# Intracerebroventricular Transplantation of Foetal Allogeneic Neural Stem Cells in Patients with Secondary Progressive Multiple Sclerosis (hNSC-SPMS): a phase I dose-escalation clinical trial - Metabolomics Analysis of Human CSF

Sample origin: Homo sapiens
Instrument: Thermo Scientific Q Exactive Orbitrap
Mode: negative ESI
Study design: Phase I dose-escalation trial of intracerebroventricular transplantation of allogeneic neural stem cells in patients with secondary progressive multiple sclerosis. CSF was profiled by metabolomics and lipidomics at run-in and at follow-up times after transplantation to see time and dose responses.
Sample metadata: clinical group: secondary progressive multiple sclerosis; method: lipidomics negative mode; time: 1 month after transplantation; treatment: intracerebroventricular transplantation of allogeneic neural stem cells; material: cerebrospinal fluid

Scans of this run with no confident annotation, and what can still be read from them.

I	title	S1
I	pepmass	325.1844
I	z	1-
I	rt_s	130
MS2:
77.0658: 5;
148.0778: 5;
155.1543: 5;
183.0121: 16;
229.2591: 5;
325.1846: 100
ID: The ion is C18H29O3S-. A better scan would help confirm this.

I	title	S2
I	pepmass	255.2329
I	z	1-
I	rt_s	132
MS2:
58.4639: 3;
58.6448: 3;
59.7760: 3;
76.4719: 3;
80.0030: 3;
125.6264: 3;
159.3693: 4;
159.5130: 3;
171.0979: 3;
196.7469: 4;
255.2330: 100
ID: Ion formula probably C16H31O2-. A better scan would help confirm this.

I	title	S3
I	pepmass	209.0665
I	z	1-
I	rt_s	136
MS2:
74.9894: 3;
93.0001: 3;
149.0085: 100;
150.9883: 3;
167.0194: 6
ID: Candidate ion formulas, none certain: C6H8F3N4O- (score 0.63, explains 64%). Top candidate: [M-H]- of C6H9F3N4O.

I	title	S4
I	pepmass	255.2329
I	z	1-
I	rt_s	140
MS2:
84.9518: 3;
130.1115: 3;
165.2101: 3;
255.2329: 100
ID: Ion formula probably C16H31O2-.

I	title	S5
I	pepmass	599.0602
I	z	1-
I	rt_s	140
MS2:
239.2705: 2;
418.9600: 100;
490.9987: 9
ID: Likely inorganic or metal-containing ion. (p = 0.65)

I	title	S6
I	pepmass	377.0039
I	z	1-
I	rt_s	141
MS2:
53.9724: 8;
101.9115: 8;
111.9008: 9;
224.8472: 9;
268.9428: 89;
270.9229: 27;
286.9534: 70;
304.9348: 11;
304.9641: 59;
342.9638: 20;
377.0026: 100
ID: Likely inorganic or metal-containing ion. (p = 0.80)

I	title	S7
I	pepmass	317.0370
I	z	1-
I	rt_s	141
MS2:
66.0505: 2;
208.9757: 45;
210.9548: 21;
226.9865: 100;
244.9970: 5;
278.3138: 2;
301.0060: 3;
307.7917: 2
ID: Likely inorganic or metal-containing ion. (p = 0.80)

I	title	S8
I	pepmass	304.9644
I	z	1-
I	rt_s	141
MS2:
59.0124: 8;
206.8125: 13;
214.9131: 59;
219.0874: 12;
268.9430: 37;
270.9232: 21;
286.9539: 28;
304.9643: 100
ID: Likely inorganic or metal-containing ion. (p = 0.80)

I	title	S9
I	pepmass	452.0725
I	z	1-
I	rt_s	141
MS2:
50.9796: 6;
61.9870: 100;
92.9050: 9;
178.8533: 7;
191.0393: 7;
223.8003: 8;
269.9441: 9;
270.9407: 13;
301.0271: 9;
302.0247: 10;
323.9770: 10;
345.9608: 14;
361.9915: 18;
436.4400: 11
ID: Likely inorganic or metal-containing ion. (p = 0.80) The spectrum may be mixed.

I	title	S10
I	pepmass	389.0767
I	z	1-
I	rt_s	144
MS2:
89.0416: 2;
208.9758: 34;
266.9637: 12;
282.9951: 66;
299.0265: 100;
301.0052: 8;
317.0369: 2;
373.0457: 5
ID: Candidate ion formulas, none certain: C13H17N4O8S- (score 0.08, explains 81%).

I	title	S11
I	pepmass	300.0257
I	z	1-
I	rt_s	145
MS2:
59.0122: 8;
150.0073: 9;
209.9764: 11;
267.9631: 12;
283.9953: 100 = C15H7ClNOS- loss of CH4
ID: Ion formula probably C16H11ClNOS-. A better scan would help confirm this. (p = 0.88).
Chance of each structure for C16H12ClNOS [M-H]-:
CC1=C(C(=O)c2ccccc2)Sc2cc(Cl)ccc2N1, p=0.07
(7-chloro-1H-indol-3-yl)-(2-methylsulfanylphenyl)methanone, CSc1ccccc1C(=O)c1c[nH]c2c(Cl)cccc12, p=0.04
(4-chloro-1H-indol-3-yl)-(2-methylsulfanylphenyl)methanone, CSc1ccccc1C(=O)c1c[nH]c2cccc(Cl)c12, p=0.03
other, p=0.86

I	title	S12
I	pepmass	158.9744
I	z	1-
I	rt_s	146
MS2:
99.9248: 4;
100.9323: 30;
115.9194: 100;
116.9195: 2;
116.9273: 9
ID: Likely inorganic or metal-containing ion. (p = 0.80)

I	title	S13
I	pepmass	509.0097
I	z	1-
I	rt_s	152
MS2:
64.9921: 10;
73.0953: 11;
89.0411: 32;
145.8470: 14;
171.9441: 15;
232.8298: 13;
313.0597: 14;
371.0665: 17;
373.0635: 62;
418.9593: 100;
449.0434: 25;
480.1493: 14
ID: Likely inorganic or metal-containing ion. A better scan would help confirm this. (p = 0.78) The spectrum may be mixed.

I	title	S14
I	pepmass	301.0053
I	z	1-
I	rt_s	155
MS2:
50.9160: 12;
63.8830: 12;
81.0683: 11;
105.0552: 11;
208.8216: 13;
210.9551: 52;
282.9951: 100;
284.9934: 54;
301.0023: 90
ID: Precursor loses H2O to 282.9951.

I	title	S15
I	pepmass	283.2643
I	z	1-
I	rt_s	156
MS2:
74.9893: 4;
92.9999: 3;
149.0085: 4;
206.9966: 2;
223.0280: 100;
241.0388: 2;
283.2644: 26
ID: Ion formula probably C18H35O2-. Much of the strong signal is not assigned to this ion.

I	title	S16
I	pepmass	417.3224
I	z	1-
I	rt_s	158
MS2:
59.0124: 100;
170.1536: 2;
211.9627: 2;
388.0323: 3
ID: Ion formula probably C23H45O6-.

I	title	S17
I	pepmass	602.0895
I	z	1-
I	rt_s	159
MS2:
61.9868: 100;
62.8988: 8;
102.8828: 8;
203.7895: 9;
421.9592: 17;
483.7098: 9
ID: Likely inorganic or metal-containing ion. (p = 0.65)

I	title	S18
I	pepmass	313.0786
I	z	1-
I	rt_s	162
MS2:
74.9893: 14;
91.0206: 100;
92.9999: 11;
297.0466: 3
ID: Candidate ion formulas, none certain: C14H18ClN2O2S- (score 0.13, explains 94%).

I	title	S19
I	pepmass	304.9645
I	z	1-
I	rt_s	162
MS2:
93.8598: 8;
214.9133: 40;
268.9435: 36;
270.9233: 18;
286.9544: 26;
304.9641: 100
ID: Likely inorganic or metal-containing ion. (p = 0.80)

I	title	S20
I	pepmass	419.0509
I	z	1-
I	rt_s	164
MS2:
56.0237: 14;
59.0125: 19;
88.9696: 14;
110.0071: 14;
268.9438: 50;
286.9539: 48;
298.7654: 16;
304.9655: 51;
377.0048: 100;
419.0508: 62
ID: Likely inorganic or metal-containing ion. (p = 0.80)

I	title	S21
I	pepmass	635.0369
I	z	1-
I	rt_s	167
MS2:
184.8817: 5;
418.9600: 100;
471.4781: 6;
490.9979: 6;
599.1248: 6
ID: Likely inorganic or metal-containing ion. (p = 0.65)

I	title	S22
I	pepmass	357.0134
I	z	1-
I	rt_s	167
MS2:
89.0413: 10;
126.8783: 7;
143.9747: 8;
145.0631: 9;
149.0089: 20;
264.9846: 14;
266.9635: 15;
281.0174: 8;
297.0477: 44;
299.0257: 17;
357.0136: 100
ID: No confident match or formula.
